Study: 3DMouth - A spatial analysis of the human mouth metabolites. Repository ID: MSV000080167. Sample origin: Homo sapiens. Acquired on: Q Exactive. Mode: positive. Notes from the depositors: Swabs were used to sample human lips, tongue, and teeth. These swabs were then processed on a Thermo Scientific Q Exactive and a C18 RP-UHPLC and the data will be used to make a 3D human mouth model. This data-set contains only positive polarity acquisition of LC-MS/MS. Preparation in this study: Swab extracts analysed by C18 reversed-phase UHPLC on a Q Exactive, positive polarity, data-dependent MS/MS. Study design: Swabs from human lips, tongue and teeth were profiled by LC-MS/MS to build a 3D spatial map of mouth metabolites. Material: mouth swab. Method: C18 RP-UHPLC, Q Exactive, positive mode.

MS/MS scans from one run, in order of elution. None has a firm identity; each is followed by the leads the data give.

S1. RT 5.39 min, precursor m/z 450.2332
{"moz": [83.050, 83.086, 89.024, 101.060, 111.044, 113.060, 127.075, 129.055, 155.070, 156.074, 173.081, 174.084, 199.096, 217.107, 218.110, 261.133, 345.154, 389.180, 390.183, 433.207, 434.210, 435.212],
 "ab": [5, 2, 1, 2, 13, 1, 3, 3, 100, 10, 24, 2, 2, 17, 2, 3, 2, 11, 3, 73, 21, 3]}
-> [M+NH4]+ of C20H32O10, probably 1,4,7,14,17,20-hexaoxacyclohexacosane-8,13,21,26-tetrone, O=C1CCCCC(=O)OCCOCCOC(=O)CCCCC(=O)OCCOCCO1.
Peak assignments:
- 83.050 C5H7O+
- 111.044 C6H7O2+
- 173.081 C8H13O4+
- 217.107 C10H17O5+
- 389.180 C18H29O9+ (C2H7NO lost)
- 433.207 C20H33O10+ (NH3 lost)
Structure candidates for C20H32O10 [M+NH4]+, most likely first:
- 1,4,7,14,17,20-hexaoxacyclohexacosane-8,13,21,26-tetrone, O=C1CCCCC(=O)OCCOCCOC(=O)CCCCC(=O)OCCOCCO1 0.74
- not listed 0.26

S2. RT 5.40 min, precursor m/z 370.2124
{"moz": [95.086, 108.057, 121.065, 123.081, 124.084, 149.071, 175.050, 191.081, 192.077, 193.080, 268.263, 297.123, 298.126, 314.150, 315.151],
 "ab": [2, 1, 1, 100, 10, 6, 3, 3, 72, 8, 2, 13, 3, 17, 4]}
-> Likely formula C21H27N3O3 ([M+H]+, ion C21H28N3O3+).
Peak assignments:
- 123.081 C8H11O+
- 149.071 C8H9N2O+
- 192.077 C9H10N3O2+
- 297.123 C17H17N2O3+ (C4H11N lost)
- 314.150 C17H20N3O3+ (C4H8 lost)

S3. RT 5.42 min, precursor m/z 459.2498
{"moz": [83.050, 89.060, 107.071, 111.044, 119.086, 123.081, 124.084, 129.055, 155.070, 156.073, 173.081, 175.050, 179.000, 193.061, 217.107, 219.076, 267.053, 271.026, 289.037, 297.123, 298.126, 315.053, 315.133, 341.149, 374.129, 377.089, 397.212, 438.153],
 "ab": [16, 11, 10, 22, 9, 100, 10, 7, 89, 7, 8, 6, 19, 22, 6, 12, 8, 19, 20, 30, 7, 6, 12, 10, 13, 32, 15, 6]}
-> Best ion formula, uncertain: C25H35N2O6+.
Peak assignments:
- 83.050 C5H7O+
- 107.071 C4H11O3+
- 111.044 C6H7O2+
- 119.086 C9H11+
- 123.081 C8H11O+
- 129.055 C6H9O3+
- 173.081 C8H13O4+
- 175.050 C9H7N2O2+
- 193.061 C9H9N2O3+
- 217.107 C10H17O5+
- 219.076 C11H11N2O3+
- 297.123 C17H17N2O3+
- 315.133 C17H19N2O4+
- 341.149 C19H21N2O4+
- 397.212 C23H29N2O4+ (C2H6O2 lost)

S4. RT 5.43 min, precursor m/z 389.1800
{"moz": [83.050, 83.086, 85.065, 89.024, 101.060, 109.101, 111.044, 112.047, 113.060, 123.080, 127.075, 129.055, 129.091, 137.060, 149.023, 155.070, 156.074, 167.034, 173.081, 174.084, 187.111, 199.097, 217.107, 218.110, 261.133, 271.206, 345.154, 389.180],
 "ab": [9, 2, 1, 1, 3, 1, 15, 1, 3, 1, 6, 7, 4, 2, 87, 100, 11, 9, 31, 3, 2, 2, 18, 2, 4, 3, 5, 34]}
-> [M+H]+ of C18H28O9; best candidate, uncertain: 1,4,7,14,17-pentaoxacyclotricosane-8,13,18,23-tetrone, O=C1CCCCC(=O)OCCOC(=O)CCCCC(=O)OCCOCCO1.
Peak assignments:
- 83.050 C5H7O+
- 111.044 C6H7O2+
- 127.075 C7H11O2+
- 129.055 C6H9O3+
- 129.091 C7H13O2+
- 149.023 C8H5O3+
- 167.034 C8H7O4+
- 173.081 C8H13O4+
- 217.107 C10H17O5+
- 261.133 C12H21O6+
- 345.154 C16H25O8+ (C2H4O lost)
- 389.180 precursor
Structure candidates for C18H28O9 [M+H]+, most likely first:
- 1,4,7,14,17-pentaoxacyclotricosane-8,13,18,23-tetrone, O=C1CCCCC(=O)OCCOC(=O)CCCCC(=O)OCCOCCO1 0.65
- not listed 0.35

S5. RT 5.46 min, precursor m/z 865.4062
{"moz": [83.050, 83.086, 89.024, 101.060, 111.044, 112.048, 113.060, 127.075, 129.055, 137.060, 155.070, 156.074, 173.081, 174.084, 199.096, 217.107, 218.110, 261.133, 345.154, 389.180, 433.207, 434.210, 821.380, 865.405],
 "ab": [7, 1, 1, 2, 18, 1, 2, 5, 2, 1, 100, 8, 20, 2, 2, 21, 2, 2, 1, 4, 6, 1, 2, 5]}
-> Best ion formula, uncertain: C40H65O20+.
Peak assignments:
- 83.050 C5H7O+
- 111.044 C6H7O2+
- 127.075 C7H11O2+
- 173.081 C8H13O4+
- 217.107 C10H17O5+
- 389.180 C18H29O9+
- 865.405 precursor

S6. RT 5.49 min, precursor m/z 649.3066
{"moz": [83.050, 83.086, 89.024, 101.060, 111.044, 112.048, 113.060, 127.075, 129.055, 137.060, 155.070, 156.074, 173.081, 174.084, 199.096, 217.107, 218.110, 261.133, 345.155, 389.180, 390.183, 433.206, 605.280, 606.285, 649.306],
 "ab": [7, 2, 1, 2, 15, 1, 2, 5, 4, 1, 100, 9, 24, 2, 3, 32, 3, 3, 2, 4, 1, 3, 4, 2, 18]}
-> Best ion formula, uncertain: C30H49O15+.
Peak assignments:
- 83.050 C5H7O+
- 111.044 C6H7O2+
- 127.075 C7H11O2+
- 129.055 C6H9O3+
- 173.081 C8H13O4+
- 217.107 C10H17O5+
- 389.180 C18H29O9+
- 605.280 C28H45O14+ (C2H4O lost)
- 649.306 precursor
Structure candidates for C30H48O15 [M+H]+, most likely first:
- O=C1CCCCC(=O)OCCOCCOC(=O)CCCCC(=O)OCCOCCOC(=O)CCCCC(=O)OCCOCCO1 (in silico) 0.22
- not listed 0.78

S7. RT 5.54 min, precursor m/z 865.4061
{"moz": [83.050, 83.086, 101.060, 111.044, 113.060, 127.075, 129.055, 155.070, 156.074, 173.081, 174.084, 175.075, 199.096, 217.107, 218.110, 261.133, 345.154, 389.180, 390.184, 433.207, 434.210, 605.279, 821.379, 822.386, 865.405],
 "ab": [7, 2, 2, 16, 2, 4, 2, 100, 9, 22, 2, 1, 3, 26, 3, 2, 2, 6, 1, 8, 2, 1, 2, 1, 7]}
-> Best ion formula, uncertain: C40H65O20+.
Peak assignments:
- 83.050 C5H7O+
- 111.044 C6H7O2+
- 127.075 C7H11O2+
- 173.081 C8H13O4+
- 217.107 C10H17O5+
- 389.180 C18H29O9+
- 865.405 precursor

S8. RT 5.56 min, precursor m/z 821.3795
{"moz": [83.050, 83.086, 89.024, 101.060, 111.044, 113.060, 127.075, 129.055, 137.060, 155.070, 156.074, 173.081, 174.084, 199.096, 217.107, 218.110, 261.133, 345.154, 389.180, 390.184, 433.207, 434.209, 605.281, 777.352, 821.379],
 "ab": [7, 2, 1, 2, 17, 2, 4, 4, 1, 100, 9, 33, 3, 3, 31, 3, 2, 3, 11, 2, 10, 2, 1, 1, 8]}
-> Best ion formula, uncertain: C38H61O19+.
Peak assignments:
- 83.050 C5H7O+
- 111.044 C6H7O2+
- 127.075 C7H11O2+
- 129.055 C6H9O3+
- 173.081 C8H13O4+
- 217.107 C10H17O5+
- 389.180 C18H29O9+
- 821.379 precursor
Structure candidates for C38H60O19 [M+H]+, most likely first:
- O=C1CCCCC(=O)OCCOCCOC(=O)CCCCC(=O)OCCOC(=O)CCCCC(=O)OCCOCCOC(=O)CCCCC(=O)OCCOCCO1 (in silico) 0.18
- not listed 0.82
